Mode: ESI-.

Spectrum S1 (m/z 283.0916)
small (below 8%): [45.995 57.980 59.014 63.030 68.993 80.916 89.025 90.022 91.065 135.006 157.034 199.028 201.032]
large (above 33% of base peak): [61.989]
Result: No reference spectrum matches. Formula candidates: C12H15N2O6- (61% of fragment height). If C12H15N2O6-: assigned ions: 199.028 C8H7O6-, 59.014 C2H3O2-. The spectrum may be mixed. Retention time: 3.8 min.

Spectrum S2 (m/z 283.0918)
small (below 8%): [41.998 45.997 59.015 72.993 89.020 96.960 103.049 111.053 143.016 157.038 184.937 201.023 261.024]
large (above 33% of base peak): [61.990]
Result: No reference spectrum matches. Formula candidates: C12H15N2O6- (46% of fragment height). By mass alone: 59.015 C2H3O2-. The spectrum may be mixed. Retention time: 3.8 min.

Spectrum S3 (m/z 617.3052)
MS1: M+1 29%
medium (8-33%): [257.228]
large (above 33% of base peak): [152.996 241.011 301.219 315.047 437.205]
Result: Tentatively the lipid LPG 22:5 (C28H47O9P, [M+CH3COO]-). This scan alone may not settle the call. (p = 0.67). Retention time: 3.8 min.
Fragment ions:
- 301.219 C20H29O2-
- 257.228 C19H29-
- 241.011 C6H10O8P-
- 152.996 C3H6O5P-

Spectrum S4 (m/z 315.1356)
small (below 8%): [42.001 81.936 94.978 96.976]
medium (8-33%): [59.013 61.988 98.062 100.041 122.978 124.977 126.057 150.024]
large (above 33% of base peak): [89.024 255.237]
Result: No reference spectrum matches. Formula: undetermined. By mass alone: 100.041 C4H6NO2-, 89.024 C3H5O3-, 59.013 C2H3O2-. Often a marker: 89.024 (lactate); isomers are possible. Retention time: 3.8 min.

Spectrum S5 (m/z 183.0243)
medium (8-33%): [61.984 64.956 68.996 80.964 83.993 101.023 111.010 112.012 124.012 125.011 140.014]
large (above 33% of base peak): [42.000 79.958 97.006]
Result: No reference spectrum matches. Formula: undetermined. Retention time: 3.9 min.

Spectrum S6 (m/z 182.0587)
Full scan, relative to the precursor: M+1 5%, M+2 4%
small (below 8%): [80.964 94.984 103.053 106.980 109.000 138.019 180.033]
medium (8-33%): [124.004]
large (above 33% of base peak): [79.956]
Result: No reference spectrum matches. Formula candidates: C4H12N3O3S- (58% of fragment height). Retention time: 4.0 min.

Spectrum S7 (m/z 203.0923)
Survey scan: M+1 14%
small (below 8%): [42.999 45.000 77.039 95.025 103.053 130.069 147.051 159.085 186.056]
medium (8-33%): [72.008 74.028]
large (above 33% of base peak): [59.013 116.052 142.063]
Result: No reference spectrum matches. Formula: undetermined. By mass alone: 59.013 C2H3O2-. Retention time: 4.0 min.

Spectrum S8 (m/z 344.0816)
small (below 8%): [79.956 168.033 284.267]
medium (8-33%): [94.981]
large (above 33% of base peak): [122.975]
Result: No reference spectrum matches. Formula candidates: C14H18NO7S- (91% of fragment height). Retention time: 4.0 min.

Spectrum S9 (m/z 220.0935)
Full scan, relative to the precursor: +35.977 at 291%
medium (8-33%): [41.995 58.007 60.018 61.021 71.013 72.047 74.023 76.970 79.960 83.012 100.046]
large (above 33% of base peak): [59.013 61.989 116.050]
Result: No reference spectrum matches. Formula candidates: C7H14N3O5- (56% of fragment height). By mass alone: 72.047 C3H6NO-, 71.013 C3H3O2-, 59.013 C2H3O2-. Retention time: 4.0 min.

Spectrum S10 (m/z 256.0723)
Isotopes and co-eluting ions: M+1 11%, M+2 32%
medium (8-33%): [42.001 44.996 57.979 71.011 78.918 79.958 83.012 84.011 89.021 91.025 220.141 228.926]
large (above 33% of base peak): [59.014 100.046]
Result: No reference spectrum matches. Formula candidates: C11H15NO4P- (49% of fragment height). By mass alone: 84.011 C3H2NO2-, 59.014 C2H3O2-. Retention time: 4.0 min.

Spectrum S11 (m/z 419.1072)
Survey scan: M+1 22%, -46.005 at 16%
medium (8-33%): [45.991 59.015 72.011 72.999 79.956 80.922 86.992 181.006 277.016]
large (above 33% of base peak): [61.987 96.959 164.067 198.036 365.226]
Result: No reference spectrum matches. Formula: undetermined. By mass alone: 59.015 C2H3O2-. Retention time: 4.0 min.

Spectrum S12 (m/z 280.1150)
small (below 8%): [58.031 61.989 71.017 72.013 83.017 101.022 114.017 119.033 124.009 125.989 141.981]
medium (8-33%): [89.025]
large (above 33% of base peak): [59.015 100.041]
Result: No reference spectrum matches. Formula candidates: C12H17F3NO3- (75% of fragment height). By mass alone: 100.041 C4H6NO2-, 89.025 C3H5O3-, 59.015 C2H3O2-. Retention time: 4.0 min.

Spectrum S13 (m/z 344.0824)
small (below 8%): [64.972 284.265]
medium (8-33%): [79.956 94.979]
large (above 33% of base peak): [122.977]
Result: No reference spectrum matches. Formula candidates: C14H19ClN3O3S- (92% of fragment height). Retention time: 4.0 min.

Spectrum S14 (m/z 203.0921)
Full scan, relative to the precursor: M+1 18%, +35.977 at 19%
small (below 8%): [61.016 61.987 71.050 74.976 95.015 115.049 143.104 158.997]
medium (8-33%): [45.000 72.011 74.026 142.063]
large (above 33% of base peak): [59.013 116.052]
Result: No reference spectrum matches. Formula candidates: C10H11N4O- (30% of fragment height). By mass alone: 59.013 C2H3O2-. Retention time: 4.0 min.

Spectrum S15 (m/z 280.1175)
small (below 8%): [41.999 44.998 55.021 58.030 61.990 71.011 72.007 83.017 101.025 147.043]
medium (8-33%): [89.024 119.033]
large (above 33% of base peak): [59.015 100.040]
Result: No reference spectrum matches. Formula: undetermined. By mass alone: 89.024 C3H5O3-, 59.015 C2H3O2-. Often a marker: 89.024 (lactate); isomers are possible. Retention time: 4.0 min.

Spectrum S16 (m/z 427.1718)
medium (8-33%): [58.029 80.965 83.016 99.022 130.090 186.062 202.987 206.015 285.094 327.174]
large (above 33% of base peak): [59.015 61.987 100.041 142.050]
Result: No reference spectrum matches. Formula: undetermined. By mass alone: 130.090 C6H12NO2-, 100.041 C4H6NO2-, 83.016 C4H3O2-, 59.015 C2H3O2-, 58.029 C2H4NO-. Retention time: 4.0 min.

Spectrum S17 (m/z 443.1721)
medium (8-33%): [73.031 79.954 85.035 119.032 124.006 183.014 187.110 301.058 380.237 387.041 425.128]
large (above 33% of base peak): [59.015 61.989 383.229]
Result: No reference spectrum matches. Formula: undetermined. By mass alone: 73.031 C3H5O2-, 59.015 C2H3O2-. Retention time: 4.1 min.

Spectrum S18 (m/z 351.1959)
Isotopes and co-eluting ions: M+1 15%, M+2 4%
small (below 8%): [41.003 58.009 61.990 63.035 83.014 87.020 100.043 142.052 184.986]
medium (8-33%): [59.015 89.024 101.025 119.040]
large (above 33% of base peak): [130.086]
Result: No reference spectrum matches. Formula: undetermined. By mass alone: 100.043 C4H6NO2-, 89.024 C3H5O3-, 59.015 C2H3O2-. Retention time: 4.1 min.

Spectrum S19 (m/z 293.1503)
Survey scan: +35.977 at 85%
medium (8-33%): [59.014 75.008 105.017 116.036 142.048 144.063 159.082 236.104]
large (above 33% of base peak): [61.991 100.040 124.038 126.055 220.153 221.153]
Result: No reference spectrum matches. Formula: undetermined. By mass alone: 116.036 C4H6NO3-, 59.014 C2H3O2-. Retention time: 4.1 min.

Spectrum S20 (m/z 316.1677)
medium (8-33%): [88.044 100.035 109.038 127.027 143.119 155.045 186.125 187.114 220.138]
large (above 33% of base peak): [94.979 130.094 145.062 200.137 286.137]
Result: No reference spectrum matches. Formula: undetermined. By mass alone: 145.062 C5H9N2O3-. Retention time: 4.1 min.

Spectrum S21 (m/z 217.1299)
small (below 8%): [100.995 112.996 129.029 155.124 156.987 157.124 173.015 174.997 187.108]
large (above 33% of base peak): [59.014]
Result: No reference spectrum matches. Formula candidates: C8H17N4O3- (47% of fragment height). The spectrum may be mixed. Retention time: 4.1 min.

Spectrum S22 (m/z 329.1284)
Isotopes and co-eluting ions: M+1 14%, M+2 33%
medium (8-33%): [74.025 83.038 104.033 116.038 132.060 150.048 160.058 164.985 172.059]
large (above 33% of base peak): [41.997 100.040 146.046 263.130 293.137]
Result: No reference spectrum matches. Formula: undetermined. By mass alone: 74.025 C2H4NO2-. Often a marker: 74.025 (glycinate); isomers are possible. Retention time: 4.1 min.

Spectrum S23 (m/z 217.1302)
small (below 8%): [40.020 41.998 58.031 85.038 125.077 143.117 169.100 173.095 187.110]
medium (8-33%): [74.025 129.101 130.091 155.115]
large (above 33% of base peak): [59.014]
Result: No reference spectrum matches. Formula candidates: C8H17N4O3- (50% of fragment height). By mass alone: 74.025 C2H4NO2-. The spectrum may be mixed. Retention time: 4.2 min.

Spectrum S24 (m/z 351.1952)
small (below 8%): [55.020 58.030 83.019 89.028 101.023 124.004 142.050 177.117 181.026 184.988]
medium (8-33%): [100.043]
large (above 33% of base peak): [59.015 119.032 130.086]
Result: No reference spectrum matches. Formula: undetermined. By mass alone: 100.043 C4H6NO2-, 59.015 C2H3O2-. Retention time: 4.2 min.

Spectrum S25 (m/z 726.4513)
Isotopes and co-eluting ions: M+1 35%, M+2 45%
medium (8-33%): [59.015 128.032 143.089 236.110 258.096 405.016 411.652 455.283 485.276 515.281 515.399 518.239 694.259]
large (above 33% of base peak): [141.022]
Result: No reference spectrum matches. Formula: undetermined. By mass alone: 143.089 C11H11-, 59.015 C2H3O2-. Retention time: 4.2 min.

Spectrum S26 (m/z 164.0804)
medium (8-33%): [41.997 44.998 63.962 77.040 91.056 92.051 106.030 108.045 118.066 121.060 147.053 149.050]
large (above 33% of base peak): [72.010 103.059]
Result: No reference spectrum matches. Formula: undetermined. Retention time: 4.2 min.

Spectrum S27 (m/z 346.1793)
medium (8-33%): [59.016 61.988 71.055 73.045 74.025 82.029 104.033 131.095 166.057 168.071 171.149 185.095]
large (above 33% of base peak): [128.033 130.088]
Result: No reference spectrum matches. Formula: undetermined. By mass alone: 74.025 C2H4NO2-. Retention time: 4.3 min.

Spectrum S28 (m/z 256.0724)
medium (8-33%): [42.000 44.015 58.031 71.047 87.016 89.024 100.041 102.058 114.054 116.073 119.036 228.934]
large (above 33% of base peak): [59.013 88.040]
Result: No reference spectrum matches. Formula candidates: C11H15NO4P- (46% of fragment height). Top candidate: [M-H]- of C11H16NO4P. If C11H15NO4P-: peaks explained: 58.031 C2H4NO-, 44.015 CH2NO-, 42.000 CNO-. Retention time: 4.3 min.

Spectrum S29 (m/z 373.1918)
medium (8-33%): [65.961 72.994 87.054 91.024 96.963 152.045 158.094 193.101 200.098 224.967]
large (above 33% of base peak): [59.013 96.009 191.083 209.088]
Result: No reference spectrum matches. Formula: undetermined. By mass alone: 72.994 C2HO3-, 59.013 C2H3O2-. Retention time: 4.3 min.

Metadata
Organism: Haliotis discus hannai
MS platform: ABI Sciex 5600 TripleTOF
Preparation in this study: Hepatopancreas of three pooled abalones ground in liquid nitrogen, extracted with methanol:acetonitrile:water 2:2:1, dried and reconstituted; HILIC UHPLC (BEH Amide) on TripleTOF 6600, positive and negative mode.
Study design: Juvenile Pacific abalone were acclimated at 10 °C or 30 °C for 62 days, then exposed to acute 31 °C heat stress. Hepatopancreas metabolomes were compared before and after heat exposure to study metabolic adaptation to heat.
This injection: treatment: 31 °C acute heat for 3 hours; acclimation: 30 °C for 62 days; method: negative ion mode, HILIC; material: hepatopancreas
Title: Metabolomics Adaptation of Juvenile Pacific Abalone Haliotis discus hannai to Heat Stress
